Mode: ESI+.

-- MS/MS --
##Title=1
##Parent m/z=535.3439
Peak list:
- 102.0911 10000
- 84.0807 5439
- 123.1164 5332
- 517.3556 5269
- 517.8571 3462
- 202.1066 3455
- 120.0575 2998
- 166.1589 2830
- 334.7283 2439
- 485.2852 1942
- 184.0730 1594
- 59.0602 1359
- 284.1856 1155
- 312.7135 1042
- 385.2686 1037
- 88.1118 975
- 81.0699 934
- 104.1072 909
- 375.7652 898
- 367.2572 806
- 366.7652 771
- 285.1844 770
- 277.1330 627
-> Small ions: 166.1589 C11H20N+, 123.1164 C9H15+, 104.1072 C5H14NO+, 102.0911 C5H12NO+, 88.1118 C5H14N+, 84.0807 C5H10N+, 81.0699 C6H9+, 59.0602 C2H7N2+. The spectrum may be mixed. RT 236 s. Energy setting: 30.

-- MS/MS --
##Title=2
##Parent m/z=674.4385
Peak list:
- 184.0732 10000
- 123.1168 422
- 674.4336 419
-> Tentative composition C35H65NO9P+. Estimated probability 0.71. RT 236 s. Energy setting: 30.
Annotated peaks: 123.1168 C9H15+ | 184.0732 C5H15NO4P+ | 674.4336 C35H65NO9P+ precursor

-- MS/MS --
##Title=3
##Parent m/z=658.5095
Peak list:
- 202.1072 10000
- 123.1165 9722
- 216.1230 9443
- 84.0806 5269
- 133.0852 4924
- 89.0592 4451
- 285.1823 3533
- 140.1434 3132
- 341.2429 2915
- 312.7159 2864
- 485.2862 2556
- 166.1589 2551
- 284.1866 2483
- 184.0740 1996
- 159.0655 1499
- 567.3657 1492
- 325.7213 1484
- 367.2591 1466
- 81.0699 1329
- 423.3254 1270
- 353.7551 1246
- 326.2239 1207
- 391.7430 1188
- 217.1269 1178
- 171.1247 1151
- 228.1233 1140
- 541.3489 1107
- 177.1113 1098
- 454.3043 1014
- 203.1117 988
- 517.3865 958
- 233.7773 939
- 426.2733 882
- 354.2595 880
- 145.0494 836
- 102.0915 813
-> The ion is C33H72NO11+. A better scan would help confirm this. Estimated probability 0.95. The spectrum may be mixed. RT 236 s. Energy setting: 30.
Annotated peaks: 81.0699 C6H9+ | 89.0592 C4H9O2+ | 123.1165 C9H15+ | 133.0852 C6H13O3+ | 145.0494 C6H9O4+ | 159.0655 C7H11O4+ | 166.1589 C11H20N+ | 177.1113 C8H17O4+ | 202.1072 C9H16NO4+ | 216.1230 C10H18NO4+ | 228.1233 C11H18NO4+ | 326.2239 C22H30O2+•

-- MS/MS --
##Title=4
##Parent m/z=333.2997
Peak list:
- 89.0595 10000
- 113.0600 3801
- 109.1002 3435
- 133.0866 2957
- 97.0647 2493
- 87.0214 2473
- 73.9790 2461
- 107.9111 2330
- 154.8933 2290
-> Tentative composition C19H41O4+. Estimated probability 0.68. RT 236 s. Energy setting: 30.
Annotated peaks: 97.0647 C6H9O+ | 109.1002 C8H13+ | 113.0600 C6H9O2+
Structure candidates for C19H40O4 [M+H]+, most likely first: 2-[2-(2-tridecoxyethoxy)ethoxy]ethanol, CCCCCCCCCCCCCOCCOCCOCCO 43% | not listed 57%

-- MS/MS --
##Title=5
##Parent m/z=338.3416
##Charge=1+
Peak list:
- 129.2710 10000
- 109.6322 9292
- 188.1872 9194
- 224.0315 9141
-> The ion is C22H44NO+. A better scan would help confirm this. Some main peaks are unassigned, so the spectrum may be mixed. The spectrum may be mixed. RT 236 s. Energy setting: 30.

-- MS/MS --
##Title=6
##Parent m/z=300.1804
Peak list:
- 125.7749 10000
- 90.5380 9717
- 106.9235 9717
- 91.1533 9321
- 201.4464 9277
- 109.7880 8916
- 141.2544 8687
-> The ion is C15H26NO5+. This ion alone may not settle the call. Some main peaks are unassigned, so the spectrum may be mixed. The spectrum may be mixed. RT 235 s. Energy setting: 30.

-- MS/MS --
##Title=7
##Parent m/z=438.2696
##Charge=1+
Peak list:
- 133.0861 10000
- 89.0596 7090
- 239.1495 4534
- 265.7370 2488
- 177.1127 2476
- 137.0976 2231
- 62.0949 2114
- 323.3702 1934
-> Tentative composition C20H40NO9+. The call may need more than this one scan. Estimated probability 0.75. The spectrum may be mixed. RT 237 s. Energy setting: 30.
Annotated peaks: 89.0596 C4H9O2+ | 133.0861 C6H13O3+ | 177.1127 C8H17O4+

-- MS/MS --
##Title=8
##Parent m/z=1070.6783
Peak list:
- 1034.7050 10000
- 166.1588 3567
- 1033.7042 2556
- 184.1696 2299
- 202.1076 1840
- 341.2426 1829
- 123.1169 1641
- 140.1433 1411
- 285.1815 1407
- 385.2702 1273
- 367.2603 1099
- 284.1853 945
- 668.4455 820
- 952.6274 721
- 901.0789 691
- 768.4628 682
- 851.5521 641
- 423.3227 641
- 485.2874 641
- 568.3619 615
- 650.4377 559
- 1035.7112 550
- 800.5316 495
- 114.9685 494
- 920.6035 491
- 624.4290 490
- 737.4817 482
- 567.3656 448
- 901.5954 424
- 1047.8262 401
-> Small ions: 166.1588 C11H20N+, 140.1433 C9H18N+, 123.1169 C9H15+. RT 237 s. Energy setting: 30.

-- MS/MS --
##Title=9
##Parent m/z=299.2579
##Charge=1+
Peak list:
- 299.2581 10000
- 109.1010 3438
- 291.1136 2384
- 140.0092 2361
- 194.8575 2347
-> Tentative composition C18H35O3+. Possibly formed in the source. RT 234 s. Energy setting: 30.

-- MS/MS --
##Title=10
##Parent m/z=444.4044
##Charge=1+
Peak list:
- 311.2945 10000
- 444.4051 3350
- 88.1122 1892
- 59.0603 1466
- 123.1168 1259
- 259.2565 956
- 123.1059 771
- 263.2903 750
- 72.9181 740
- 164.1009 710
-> Tentative composition C26H54NO4+. Estimated probability 0.79. The spectrum may be mixed. RT 236 s. Energy setting: 30.
Annotated peaks: 88.1122 C5H14N+ | 123.1168 C9H15+ | 311.2945 C20H39O2+ | 444.4051 C26H54NO4+ precursor
Structure candidates for C26H54NO4 [M]+, most likely first: ethyl-bis(2-hydroxyethyl)-(2-octadecanoyloxyethyl)azanium, CCCCCCCCCCCCCCCCCC(=O)OCC[N+](CC)(CCO)CCO 6% | CCCCCCCCCCCCCCCCCC(=O)OCC[N+](C)(C)CCOCCO (in silico) 4% | not listed 90%

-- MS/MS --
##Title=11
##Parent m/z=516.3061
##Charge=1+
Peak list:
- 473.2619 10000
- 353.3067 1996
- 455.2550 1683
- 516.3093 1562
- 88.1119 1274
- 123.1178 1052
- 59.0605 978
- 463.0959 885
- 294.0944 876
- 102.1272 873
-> C24H48NNaO7P+; most likely C24H48NO7P as [M+Na]+. No structure assigned. A better scan would help confirm this. Estimated probability 0.93. The spectrum may be mixed. RT 236 s. Energy setting: 30.
Annotated peaks: 88.1119 C5H14N+ | 102.1272 C6H16N+ | 473.2619 C22H43NaO7P+ (C2H5N lost) | 516.3093 C24H48NNaO7P+ precursor

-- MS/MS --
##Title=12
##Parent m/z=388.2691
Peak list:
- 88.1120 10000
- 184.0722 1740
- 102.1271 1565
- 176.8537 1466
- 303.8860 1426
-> Candidate ion formulas, none certain: C20H38NO6+ 0.73. Assuming C20H38NO6+: peaks explained: 102.1271 C6H16N+, 88.1120 C5H14N+. The spectrum may be mixed. RT 235 s. Energy setting: 30.

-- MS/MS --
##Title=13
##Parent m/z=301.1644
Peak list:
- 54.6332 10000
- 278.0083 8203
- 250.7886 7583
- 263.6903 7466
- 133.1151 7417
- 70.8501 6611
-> Tentative composition C15H25O6+. This ion alone may not settle the call. Some main peaks are unassigned, so the spectrum may be mixed. RT 236 s. Energy setting: 30.

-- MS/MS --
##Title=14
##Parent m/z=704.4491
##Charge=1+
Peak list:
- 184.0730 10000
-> Tentatively the lipid PC 28:3;O2 (C36H66NO10P, [M+H]+). Estimated probability 0.63. RT 236 s. Energy setting: 30.
Annotated peaks: 184.0730 C5H15NO4P+

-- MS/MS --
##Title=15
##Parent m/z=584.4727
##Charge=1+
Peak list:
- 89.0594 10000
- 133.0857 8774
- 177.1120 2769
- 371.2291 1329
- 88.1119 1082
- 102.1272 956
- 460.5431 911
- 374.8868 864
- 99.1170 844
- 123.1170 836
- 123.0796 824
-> Tentatively CCCCCCCCCCCCCCOCCOCCOCCOCCOCCOCCOCCOCCO or a related isomer (C30H62O9, [M+NH4]+). Likely class: Organooxygen compounds. Estimated probability 0.59. RT 236 s. Energy setting: 30.
Annotated peaks: 89.0594 C4H9O2+ | 99.1170 C7H15+ | 123.0796 C8H11O+ | 123.1170 C9H15+ | 133.0857 C6H13O3+ | 177.1120 C8H17O4+
Structure candidates for C30H62O9 [M+NH4]+, most likely first: CCCCCCCCCCCCCCOCCOCCOCCOCCOCCOCCOCCOCCO 59% | not listed 41%

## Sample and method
Species: Caenorhabditis elegans
Instrument: Thermo Orbitrap ID-X Tribrid
Study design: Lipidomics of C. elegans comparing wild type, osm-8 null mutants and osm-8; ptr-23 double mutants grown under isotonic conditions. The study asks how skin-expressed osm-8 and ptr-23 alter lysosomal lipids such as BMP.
Genotype: osm-8(dr170) mutant
Method: positive mode lipidomics, C18
Material: whole worms (day 1 adults)
Time: day 1 adult
Medium: NGM plates with OP50, 51 mM NaCl
Dataset: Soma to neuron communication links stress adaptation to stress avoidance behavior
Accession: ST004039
